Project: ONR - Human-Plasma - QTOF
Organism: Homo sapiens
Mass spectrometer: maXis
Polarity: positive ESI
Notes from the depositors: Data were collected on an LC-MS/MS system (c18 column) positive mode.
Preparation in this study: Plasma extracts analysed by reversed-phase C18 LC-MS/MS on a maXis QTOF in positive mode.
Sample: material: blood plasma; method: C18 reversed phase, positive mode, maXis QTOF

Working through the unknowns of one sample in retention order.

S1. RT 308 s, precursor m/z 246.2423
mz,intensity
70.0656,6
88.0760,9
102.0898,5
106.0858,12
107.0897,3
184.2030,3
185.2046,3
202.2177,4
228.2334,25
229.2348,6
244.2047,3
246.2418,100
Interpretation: The ion is C14H32NO2+. A better scan would help confirm this.

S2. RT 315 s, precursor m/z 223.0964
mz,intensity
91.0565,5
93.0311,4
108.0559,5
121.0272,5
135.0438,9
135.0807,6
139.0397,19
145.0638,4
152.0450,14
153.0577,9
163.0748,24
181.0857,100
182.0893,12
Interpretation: The ion is C12H15O4+. Likely class: Fatty Acyls.
Annotated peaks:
- m/z 181.0857 C10H13O3+
- m/z 163.0748 C10H11O2+
- m/z 145.0638 C10H9O+
- m/z 135.0807 C9H11O+
- m/z 135.0438 C8H7O2+
- m/z 121.0272 C7H5O2+
Chance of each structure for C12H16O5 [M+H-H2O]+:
- CMPF, CCCc1oc(CCC(=O)O)c(C(=O)O)c1C: 30%
- none of these: 70%

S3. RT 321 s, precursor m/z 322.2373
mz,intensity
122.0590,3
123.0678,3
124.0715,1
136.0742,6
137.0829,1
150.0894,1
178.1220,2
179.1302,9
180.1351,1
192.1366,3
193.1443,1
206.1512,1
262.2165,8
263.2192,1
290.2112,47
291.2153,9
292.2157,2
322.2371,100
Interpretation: Tentatively methyl 12-(5-hydroxy-6-methyl-2-pyridinyl)dodecanoate, COC(=O)CCCCCCCCCCCc1ccc(O)c(C)n1 or a related isomer (C19H31NO3, [M+H]+).
Annotated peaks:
- m/z 322.2371 C19H32NO3+ precursor
- m/z 290.2112 C18H28NO2+
- m/z 262.2165 C17H28NO+
- m/z 192.1366 C12H18NO+
- m/z 179.1302 C11H17NO+•
- m/z 136.0742 C8H10NO+
- m/z 122.0590 C7H8NO+
Chance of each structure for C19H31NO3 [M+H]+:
- methyl 12-(5-hydroxy-6-methyl-2-pyridinyl)dodecanoate, COC(=O)CCCCCCCCCCCc1ccc(O)c(C)n1: 27%
- none of these: 73%

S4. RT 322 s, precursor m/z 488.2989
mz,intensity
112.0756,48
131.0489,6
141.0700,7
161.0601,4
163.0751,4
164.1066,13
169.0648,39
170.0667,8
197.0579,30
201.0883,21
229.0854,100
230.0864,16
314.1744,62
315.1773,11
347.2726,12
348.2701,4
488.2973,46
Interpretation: Tentatively glycocholic acid, CC(CCC(=O)NCC(=O)O)C1CCC2C3C(O)CC4CC(O)CCC4(C)C3CC(O)C12C or a related isomer (C26H43NO6, [M+Na]+).
Annotated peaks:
- m/z 488.2973 C26H43NNaO6+ precursor
- m/z 229.0854 C14H13O3+
- m/z 201.0883 C11H14NaO2+
- m/z 197.0579 C13H9O2+
- m/z 169.0648 C12H9O+
- m/z 164.1066 C10H14NO+
- m/z 141.0700 C11H9+
- m/z 131.0489 C9H7O+
- m/z 112.0756 C6H10NO+
Chance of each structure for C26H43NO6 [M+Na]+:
- glycohyocholic acid, CC(CCC(=O)NCC(=O)O)C1CCC2C3C(O)C(O)C4CC(O)CCC4(C)C3CCC12C: 8%
- glycocholic acid, CC(CCC(=O)NCC(=O)O)C1CCC2C3C(O)CC4CC(O)CCC4(C)C3CC(O)C12C: 8%
- none of these: 84%

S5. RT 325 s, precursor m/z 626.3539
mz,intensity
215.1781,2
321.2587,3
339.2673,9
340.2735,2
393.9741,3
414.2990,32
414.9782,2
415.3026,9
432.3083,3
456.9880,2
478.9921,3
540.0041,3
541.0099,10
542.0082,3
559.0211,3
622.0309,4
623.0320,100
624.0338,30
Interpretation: C32H52NO11+; most likely C32H51NO11 as [M+H]+. No structure assigned. Some main peaks are unassigned, so the spectrum may be mixed.

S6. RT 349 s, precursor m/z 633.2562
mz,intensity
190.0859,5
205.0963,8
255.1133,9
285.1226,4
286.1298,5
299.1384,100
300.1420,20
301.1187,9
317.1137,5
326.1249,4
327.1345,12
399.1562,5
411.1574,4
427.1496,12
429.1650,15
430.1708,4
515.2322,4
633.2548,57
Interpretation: Best ion formula, uncertain: C33H37N4O9+.
Annotated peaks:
- m/z 633.2548 C33H37N4O9+ precursor
- m/z 429.1650 C22H25N2O7+
- m/z 411.1574 C27H23O4+
- m/z 399.1562 C26H23O4+
- m/z 299.1384 C17H19N2O3+
- m/z 285.1226 C16H17N2O3+
- m/z 205.0963 C11H13N2O2+
- m/z 190.0859 C11H12NO2+

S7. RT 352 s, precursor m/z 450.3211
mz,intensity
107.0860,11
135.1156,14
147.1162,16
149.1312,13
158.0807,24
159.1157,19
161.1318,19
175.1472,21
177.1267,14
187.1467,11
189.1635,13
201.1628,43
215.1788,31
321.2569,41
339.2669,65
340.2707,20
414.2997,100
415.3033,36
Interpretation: [M+H]+ of C26H43NO5, probably Glycoursodeoxycholic acid, CC(CCC(=O)NCC(=O)O)C1CCC2C3C(O)CC4CC(O)CCC4(C)C3CCC12C. Likely class: Steroids and steroid derivatives.
Annotated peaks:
- m/z 414.2997 C26H40NO3+
- m/z 339.2669 C24H35O+
- m/z 321.2569 C24H33+
- m/z 215.1788 C16H23+
- m/z 201.1628 C15H21+
- m/z 189.1635 C14H21+
- m/z 187.1467 C14H19+
- m/z 177.1267 C12H17O+
- m/z 175.1472 C13H19+
- m/z 161.1318 C12H17+
- m/z 159.1157 C12H15+
- m/z 158.0807 C7H12NO3+ (*C(C)CCC(=O)NCC(=O)O)
- m/z 149.1312 C11H17+
- m/z 147.1162 C11H15+
- m/z 135.1156 C10H15+
- m/z 107.0860 C8H11+
Chance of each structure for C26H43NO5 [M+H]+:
- Glycoursodeoxycholic acid, CC(CCC(=O)NCC(=O)O)C1CCC2C3C(O)CC4CC(O)CCC4(C)C3CCC12C: 84%
- glycodeoxycholic acid, CC(CCC(=O)NCC(=O)O)C1CCC2C3CCC4CC(O)CCC4(C)C3CC(O)C12C: 3%
- none of these: 13%

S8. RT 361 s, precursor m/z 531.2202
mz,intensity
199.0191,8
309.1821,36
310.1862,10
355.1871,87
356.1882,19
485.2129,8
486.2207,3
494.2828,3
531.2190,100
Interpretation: C26H36NaO10+; most likely C26H36O10 as [M+Na]+. No structure assigned.
Annotated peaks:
- m/z 531.2190 C26H36NaO10+ precursor
- m/z 485.2129 C25H34NaO8+
- m/z 355.1871 C20H28NaO4+

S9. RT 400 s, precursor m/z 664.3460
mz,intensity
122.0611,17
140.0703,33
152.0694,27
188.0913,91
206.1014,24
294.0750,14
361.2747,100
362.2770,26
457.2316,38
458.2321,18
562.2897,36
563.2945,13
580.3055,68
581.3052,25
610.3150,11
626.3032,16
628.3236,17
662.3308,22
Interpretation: Best ion formula, uncertain: C31H55NO12P+.
Annotated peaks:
- m/z 628.3236 C31H51NO10P+
- m/z 581.3052 C27H50O11P+
- m/z 562.2897 C30H45NO7P+
- m/z 457.2316 C23H38O7P+
- m/z 361.2747 C26H35N+•
- m/z 294.0750 C17H12NO4+
- m/z 206.1014 C8H16NO5+
- m/z 188.0913 C8H14NO4+
- m/z 152.0694 C8H10NO2+
- m/z 140.0703 C7H10NO2+
Chance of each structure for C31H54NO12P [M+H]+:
- CCCCCC=CCC=CCC=CCC=CCCCC(=O)OC(CO)COP(=O)(O)OCCNCC1(O)OCC(O)C(O)C1O (in silico): 11%
- CCCCCC=CCC=CCC=CCC=CCCCC(=O)OCC(O)COP(=O)(O)OCCNCC1(O)OCC(O)C(O)C1O (in silico): 3%
- none of these: 86%

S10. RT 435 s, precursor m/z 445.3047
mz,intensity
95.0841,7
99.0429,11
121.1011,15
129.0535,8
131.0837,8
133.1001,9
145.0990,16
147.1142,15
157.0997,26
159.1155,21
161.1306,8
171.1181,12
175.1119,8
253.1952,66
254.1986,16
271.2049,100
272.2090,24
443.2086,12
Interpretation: Fragments with one fitting formula: 159.1155 C12H15+, 157.0997 C12H13+, 133.1001 C10H13+, 121.1011 C9H13+, 95.0841 C7H11+. Ranked ion formulas (unconfirmed): C26H41N2O4+ (68% of fragment height). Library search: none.

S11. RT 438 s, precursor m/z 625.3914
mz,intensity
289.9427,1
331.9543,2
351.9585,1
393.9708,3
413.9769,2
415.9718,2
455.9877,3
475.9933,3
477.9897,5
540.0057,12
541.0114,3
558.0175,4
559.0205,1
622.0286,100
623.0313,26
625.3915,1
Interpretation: Best ion formula, uncertain: C34H57O10+. The call may need more than this one scan. Some main peaks are unassigned, so the spectrum may be mixed.

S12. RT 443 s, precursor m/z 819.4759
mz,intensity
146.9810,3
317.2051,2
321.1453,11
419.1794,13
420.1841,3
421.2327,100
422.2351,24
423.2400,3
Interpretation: Best ion formula, uncertain: C36H78NaO14P2+.

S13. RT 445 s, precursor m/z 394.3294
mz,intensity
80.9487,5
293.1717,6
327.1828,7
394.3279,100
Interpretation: Best ion formula, uncertain: C22H45NNaO3+. Another ion of the same compound would help confirm this.

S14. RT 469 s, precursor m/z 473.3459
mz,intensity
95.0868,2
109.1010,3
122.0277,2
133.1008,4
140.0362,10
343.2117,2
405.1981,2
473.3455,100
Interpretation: Fragments with one fitting formula: 133.1008 C10H13+, 109.1010 C8H13+. No formula scored well. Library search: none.

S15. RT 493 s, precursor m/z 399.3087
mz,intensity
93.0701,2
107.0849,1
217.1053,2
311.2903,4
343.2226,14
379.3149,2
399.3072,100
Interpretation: Fragments with one fitting formula: 107.0849 C8H11+, 93.0701 C7H9+. No formula scored well. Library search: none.

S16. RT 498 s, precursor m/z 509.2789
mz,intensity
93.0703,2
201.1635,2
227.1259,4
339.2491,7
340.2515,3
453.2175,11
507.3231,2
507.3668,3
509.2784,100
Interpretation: Best ion formula, uncertain: C29H43NaO4P+. Another ion of the same compound would help confirm this.

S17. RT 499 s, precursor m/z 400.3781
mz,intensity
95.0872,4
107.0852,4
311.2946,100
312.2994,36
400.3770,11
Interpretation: Best ion formula, uncertain: C24H50NO3+.
Annotated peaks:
- m/z 400.3770 C24H50NO3+ precursor
- m/z 311.2946 C20H39O2+
Chance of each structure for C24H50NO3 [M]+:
- 2-hydroxyethyl-dimethyl-(2-octadecanoyloxyethyl)azanium, CCCCCCCCCCCCCCCCCC(=O)OCC[N+](C)(C)CCO: 45%
- none of these: 55%

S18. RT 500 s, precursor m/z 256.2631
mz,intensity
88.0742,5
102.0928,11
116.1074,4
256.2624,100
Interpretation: The ion is C16H34NO+. A better scan would help confirm this.

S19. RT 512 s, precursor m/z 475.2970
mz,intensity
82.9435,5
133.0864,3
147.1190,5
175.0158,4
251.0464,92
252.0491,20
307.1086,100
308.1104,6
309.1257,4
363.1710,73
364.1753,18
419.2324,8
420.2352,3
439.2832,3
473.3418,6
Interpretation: C28H44O4P+; most likely C28H43O4P as [M+H]+. No structure assigned. Likely class: Organic phosphoric acids and derivatives.
Annotated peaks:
- m/z 419.2324 C24H36O4P+
- m/z 363.1710 C20H28O4P+
- m/z 307.1086 C16H20O4P+
- m/z 251.0464 C12H12O4P+
Chance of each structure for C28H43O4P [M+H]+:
- bis(2,4-ditert-butylphenyl) hydrogen phosphate, CC(C)(C)c1ccc(OP(=O)(O)Oc2ccc(C(C)(C)C)cc2C(C)(C)C)c(C(C)(C)C)c1: 30%
- bis(2,6-ditert-butylphenyl) hydrogen phosphate, CC(C)(C)c1cccc(C(C)(C)C)c1OP(=O)(O)Oc1c(C(C)(C)C)cccc1C(C)(C)C: 7%
- CC(C)(C)CC(C)(C)c1ccc(OP(=O)(O)Oc2ccc(C(C)(C)CC(C)(C)C)cc2)cc1: 4%
- bis(3,5-ditert-butylphenyl) hydrogen phosphate, CC(C)(C)c1cc(OP(=O)(O)Oc2cc(C(C)(C)C)cc(C(C)(C)C)c2)cc(C(C)(C)C)c1: 3%
- none of these: 56%

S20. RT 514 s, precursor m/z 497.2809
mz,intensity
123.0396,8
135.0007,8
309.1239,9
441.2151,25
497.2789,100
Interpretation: C24H41N4O5S+; most likely C24H40N4O5S as [M+H]+. No structure assigned. A better scan would help confirm this.
Annotated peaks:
- m/z 497.2789 C24H41N4O5S+ precursor
- m/z 441.2151 C20H33N4O5S+
- m/z 309.1239 C15H21N2O3S+
- m/z 123.0396 C2H7N2O4+
Chance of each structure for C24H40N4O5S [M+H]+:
- Cc1c(C)c(S(=O)(=O)NC(N)=NCCCC(N)C(=O)OC(C)(C)C)c(C)c2c1OC(C)(C)CC2: 37%
- Cc1c(C)c(S(=O)(=O)NC(N)=NCCCCNC(=O)OC(C)(C)C)c(C)c2c1OC(C)(C)CC2: 4%
- none of these: 59%

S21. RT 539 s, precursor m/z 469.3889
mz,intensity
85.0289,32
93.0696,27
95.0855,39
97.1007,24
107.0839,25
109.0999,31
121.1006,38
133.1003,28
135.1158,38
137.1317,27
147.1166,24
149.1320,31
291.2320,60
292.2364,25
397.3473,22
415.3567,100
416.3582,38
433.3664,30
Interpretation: Best ion formula, uncertain: C28H53O5+. A better scan would help confirm this.
Annotated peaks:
- m/z 433.3664 C28H49O3+
- m/z 415.3567 C28H47O2+
- m/z 149.1320 C11H17+
- m/z 147.1166 C11H15+
- m/z 137.1317 C10H17+
- m/z 135.1158 C10H15+
- m/z 133.1003 C10H13+
- m/z 121.1006 C9H13+
- m/z 109.0999 C8H13+
- m/z 97.1007 C7H13+
- m/z 95.0855 C7H11+
- m/z 93.0696 C7H9+
- m/z 85.0289 C4H5O2+

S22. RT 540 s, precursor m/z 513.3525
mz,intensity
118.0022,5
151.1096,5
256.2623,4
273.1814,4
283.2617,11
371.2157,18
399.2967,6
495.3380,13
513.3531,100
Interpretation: Best ion formula, uncertain: C30H50NaO5+. A better scan would help confirm this.
Annotated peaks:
- m/z 513.3531 C30H50NaO5+ precursor
- m/z 371.2157 C21H32NaO4+
- m/z 283.2617 C18H35O2+
- m/z 273.1814 C16H26NaO2+
- m/z 118.0022 C5H3NaO2+•
Chance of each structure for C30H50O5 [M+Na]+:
- Cycloastragenol, CC(C)(O)C1CCC(C)(C2C(O)CC3(C)C4CC(O)C5C(C)(C)C(O)CCC56CC46CCC23C)O1: 28%
- none of these: 72%

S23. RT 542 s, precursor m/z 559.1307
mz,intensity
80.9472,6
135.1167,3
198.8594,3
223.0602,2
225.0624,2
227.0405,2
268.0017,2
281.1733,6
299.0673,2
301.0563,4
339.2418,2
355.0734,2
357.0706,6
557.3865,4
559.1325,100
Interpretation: Likely siloxane background ion. A better scan would help confirm this.

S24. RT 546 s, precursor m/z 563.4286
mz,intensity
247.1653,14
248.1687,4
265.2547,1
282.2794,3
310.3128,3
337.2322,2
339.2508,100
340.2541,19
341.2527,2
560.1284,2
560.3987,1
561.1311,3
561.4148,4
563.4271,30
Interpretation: Best ion formula, uncertain: C32H60NaO6+. A better scan would help confirm this.
Annotated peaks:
- m/z 563.4271 C32H60NaO6+ precursor
- m/z 247.1653 C14H24NaO2+

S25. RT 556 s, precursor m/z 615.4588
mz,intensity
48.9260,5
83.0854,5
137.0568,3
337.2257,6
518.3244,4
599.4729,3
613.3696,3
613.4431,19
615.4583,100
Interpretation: Best ion formula, uncertain: C36H64NaO6+.
